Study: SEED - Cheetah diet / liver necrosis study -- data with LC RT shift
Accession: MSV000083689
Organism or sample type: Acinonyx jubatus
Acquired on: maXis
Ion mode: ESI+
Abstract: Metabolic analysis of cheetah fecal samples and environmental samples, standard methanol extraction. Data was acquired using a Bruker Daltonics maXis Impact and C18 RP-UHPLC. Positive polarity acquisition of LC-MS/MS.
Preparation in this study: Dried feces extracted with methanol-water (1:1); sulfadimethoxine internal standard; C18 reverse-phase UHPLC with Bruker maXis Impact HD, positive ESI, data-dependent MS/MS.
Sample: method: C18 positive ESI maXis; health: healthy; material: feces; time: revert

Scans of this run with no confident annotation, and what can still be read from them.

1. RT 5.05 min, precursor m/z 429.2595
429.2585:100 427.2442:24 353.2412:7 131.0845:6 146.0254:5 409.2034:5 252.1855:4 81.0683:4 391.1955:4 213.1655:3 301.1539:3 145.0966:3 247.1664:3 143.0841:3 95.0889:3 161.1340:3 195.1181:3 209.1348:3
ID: Tentative composition C24H38NaO5+.

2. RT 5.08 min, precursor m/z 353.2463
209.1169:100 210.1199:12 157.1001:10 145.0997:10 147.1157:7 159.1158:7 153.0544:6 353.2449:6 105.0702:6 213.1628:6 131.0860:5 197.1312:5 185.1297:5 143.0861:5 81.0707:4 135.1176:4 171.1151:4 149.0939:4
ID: Composition C24H33O2+; not identified further. This scan alone may not settle the call. Much of the strong signal is not assigned to this ion.

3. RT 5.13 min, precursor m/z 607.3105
180.1012:100[C10H14NO2+] 303.1694:55[C17H23N2O3+] 305.1477:23[C16H21N2O4+] 287.1396:19 181.1053:14 166.0851:14[C9H12NO2+] 359.1603:11[C19H23N2O5+] 304.1721:10 124.0746:9[C7H10NO+] 301.1551:7 303.1335:7[C16H19N2O4+] 480.2068:7 306.1516:7 482.2288:6 299.1386:5[C17H19N2O3+] 347.1602:5[C18H23N2O5+] 288.1404:4 346.1465:4
ID: Tentative composition C33H43N4O7+. Likely class: Tetrapyrroles and derivatives. Confidence 0.82.

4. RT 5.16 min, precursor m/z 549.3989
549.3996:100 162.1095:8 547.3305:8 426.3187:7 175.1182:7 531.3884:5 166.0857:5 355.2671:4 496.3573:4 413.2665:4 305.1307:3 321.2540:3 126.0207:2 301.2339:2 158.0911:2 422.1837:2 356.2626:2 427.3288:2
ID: Tentative composition C30H53N4O5+. This scan alone may not settle the call.

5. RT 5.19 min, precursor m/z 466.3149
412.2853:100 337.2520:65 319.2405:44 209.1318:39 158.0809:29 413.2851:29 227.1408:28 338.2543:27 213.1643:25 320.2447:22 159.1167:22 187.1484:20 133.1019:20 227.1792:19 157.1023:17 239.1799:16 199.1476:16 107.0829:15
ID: Likely glycocholic acid, CC(CCC(=O)NCC(=O)O)C1CCC2C3C(O)CC4CC(O)CCC4(C)C3CC(O)C12C (C26H43NO6, [M+H]+).

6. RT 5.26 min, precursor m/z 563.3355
563.3352:100[precursor] 438.3212:76[C25H44NO5+] 126.0214:26[C2H8NO3S+] 439.3249:22 277.2155:21[C18H29O2+] 437.3356:17[C25H45N2O4+] 144.1017:12[C7H14NO2+] 85.0285:10[C4H5O2+] 135.1166:8[C10H15+] 121.1003:8[C9H13+] 379.2480:7[C22H35O5+] 402.2309:6[C20H36NO5S+] 149.1315:5[C11H17+] 384.2192:5[C20H34NO4S+] 361.2350:5 278.2172:4 440.3271:4 162.1136:4
ID: Likely formula C27H50N2O8S ([M+H]+, ion C27H51N2O8S+). Confidence 0.70.
Chance of each structure for C27H50N2O8S [M+H]+: C[N+](C)(C)CC(CC(=O)[O-])OC(=O)CCCCCCCC=CCCCCCCCC(=O)NCCS(=O)(=O)O (in silico) (18%) | not listed (82%)

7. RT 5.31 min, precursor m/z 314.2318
278.2106:100[C17H28NO2+] 296.2223:80[C17H30NO3+] 236.1974:20 250.2151:16[C16H28NO+] 297.2249:14 279.2149:13 121.1028:10 133.1001:10[C10H13+] 98.0609:9 93.0705:8[C7H9+] 91.0531:8[C7H7+] 234.1861:7 79.0529:7 124.0748:7[C7H10NO+] 95.0825:6 107.0847:6[C8H11+] 119.0831:6 199.1459:5
ID: Composition C17H32NO4+; not identified further. Likely class: Fatty Acyls. This scan alone may not settle the call. Confidence 0.91.

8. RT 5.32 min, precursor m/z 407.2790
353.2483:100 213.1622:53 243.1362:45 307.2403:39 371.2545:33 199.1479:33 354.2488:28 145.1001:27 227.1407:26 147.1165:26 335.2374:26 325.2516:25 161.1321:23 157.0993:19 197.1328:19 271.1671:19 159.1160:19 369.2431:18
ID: Likely 3-alpha-7-beta-12-keto, CC(CCC(=O)O)C1CCC2C3C(O)CC4CC(O)CCC4(C)C3CC(=O)C12C (C24H38O5, [M+H]+).

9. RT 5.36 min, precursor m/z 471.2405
309.2573:100[C23H33+] 355.2624:88 337.2525:39 310.2600:24 356.2674:24 145.1012:20[C11H13+] 215.1797:20[C16H23+] 201.1622:19[C15H21+] 245.1516:15 199.1471:13[C15H19+] 227.1418:12[C16H19O+] 338.2559:12 147.1166:12[C11H15+] 161.1320:11[C12H17+] 319.2383:9 119.0854:9[C9H11+] 159.1161:9[C12H15+] 149.1323:9[C11H17+]
ID: Likely formula C24H38O7S ([M+H]+, ion C24H39O7S+). Likely class: Steroids and steroid derivatives. Confidence 0.85.
Chance of each structure for C24H38O7S [M+H]+: CC(CCC(=O)O)C1CCC2C3CCC4CC(OS(=O)(=O)O)CCC4(C)C3CC(=O)C12C (in silico) (13%) | not listed (87%)

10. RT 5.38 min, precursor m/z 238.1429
178.1219:100[C11H16NO+] 136.1129:24 148.0770:18 179.1245:17 109.0632:11 119.0863:9 150.1274:7[C10H16N+] 162.0943:5 108.0802:4[C7H10N+] 149.0779:4 107.0842:4
ID: Likely formula C13H19NO3 ([M+H]+, ion C13H20NO3+). This scan alone may not settle the call. Confidence 0.81.

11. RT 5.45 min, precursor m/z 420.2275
295.1434:100[C18H19N2O2+] 166.0859:29[C9H12NO2+] 296.1469:20 130.0640:12[C9H8N+] 180.1018:10[C10H14NO2+] 167.0893:4 280.1192:3 297.1501:2 164.0696:2 277.1326:2 235.1211:2 236.1297:1 222.1125:1 249.1391:1
ID: Tentative composition C25H30N3O3+. Confidence 0.61.

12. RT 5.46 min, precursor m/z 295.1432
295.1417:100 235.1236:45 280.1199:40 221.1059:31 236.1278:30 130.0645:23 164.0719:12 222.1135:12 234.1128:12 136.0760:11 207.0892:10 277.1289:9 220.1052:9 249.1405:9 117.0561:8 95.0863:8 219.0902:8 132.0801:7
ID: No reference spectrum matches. No formula scored well. Small ions: 132.0801 C9H10N+, 130.0645 C9H8N+. Often a marker: 130.0645 (indole methylene); isomers are possible.

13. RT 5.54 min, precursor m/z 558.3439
504.3129:100[C29H46NO4S+] 505.3157:37 502.2938:30[C26H46O7S+•] 379.2958:23 253.1933:20[C19H25+] 281.2231:20 255.2090:17[C19H27+] 145.1015:17[C11H13+] 380.3042:13 241.1952:12[C18H25+] 126.0229:12 503.2985:11 159.1159:11[C12H15+] 199.1446:11 321.2573:11 227.1779:10[C17H23+] 254.1970:10 165.0898:9[C10H13O2+]
ID: Likely formula C29H51NO7S ([M+H]+, ion C29H52NO7S+). Likely class: Steroids and steroid derivatives. Confidence 0.90.
Chance of each structure for C29H51NO7S [M+H]+: CC(CCCC(C)C1CCC2C3C(O)CC4CC(O)CCC4(C)C3CC(O)C12C)C(=O)NCCS(=O)(=O)O (44%) | not listed (56%)

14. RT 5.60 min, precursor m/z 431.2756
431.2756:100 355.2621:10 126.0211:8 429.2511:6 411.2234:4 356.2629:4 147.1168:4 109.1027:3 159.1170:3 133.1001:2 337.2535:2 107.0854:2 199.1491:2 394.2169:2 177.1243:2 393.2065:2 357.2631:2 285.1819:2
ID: Composition C24H40NaO5+; not identified further.

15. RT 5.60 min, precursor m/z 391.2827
355.2639:100 213.1644:36 133.1018:25 161.1321:22[C12H17+] 119.0859:20[C9H11+] 145.0999:19[C11H13+] 147.1172:19[C11H15+] 356.2669:18 107.0846:17[C8H11+] 199.1468:16[C15H19+] 149.1319:14[C11H17+] 157.0999:12[C12H13+] 185.1324:12[C14H17+] 159.1164:11[C12H15+] 227.1780:11[C17H23+] 247.1686:11[C16H23O2+] 105.0698:10[C8H9+] 135.1153:10
ID: Composition C24H39O4+; not identified further. Likely class: Steroids and steroid derivatives. Confidence 1.00.
